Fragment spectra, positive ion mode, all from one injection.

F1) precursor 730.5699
184.0741 (100), 339.2900 (33, C21H39O3+), 340.2909 (12), 185.0757 (10), 146.9822 (10), 545.4510 (6), 590.5531 (6), 339.3369 (5), 589.5497 (5, C39H73O3+ (loss of C2H8NO4P)), 669.4511 (5)
Call: Tentative composition C41H81NO7P+. Class: Glycerophospholipids. Eluted at 11.8 min.

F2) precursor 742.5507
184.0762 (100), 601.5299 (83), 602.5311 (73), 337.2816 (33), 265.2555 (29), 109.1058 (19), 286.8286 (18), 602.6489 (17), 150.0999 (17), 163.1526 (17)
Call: Neutral losses: C2H8NO4P to 601.5299. Eluted at 12.1 min.

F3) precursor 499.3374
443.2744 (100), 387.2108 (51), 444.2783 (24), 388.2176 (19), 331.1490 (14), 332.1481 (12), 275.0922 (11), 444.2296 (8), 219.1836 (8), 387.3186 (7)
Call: Tentative composition C31H47O5+. This scan alone may not settle the call. Some main peaks are unassigned, so the spectrum may be mixed. Eluted at 11.7 min.

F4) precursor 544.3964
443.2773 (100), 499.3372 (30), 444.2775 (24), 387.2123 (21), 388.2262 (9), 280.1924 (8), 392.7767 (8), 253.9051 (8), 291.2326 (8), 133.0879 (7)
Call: Neutral losses: C2H7N to 499.3372. Formula candidates: C33H54NO5+, score 0.27. Eluted at 11.7 min.

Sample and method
Source: Homo sapiens
Mass spectrometer: maXis
Study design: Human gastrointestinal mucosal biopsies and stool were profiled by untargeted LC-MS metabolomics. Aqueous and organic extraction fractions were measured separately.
Method: organic extract, maXis
Material: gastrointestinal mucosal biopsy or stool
Study: Human dataset
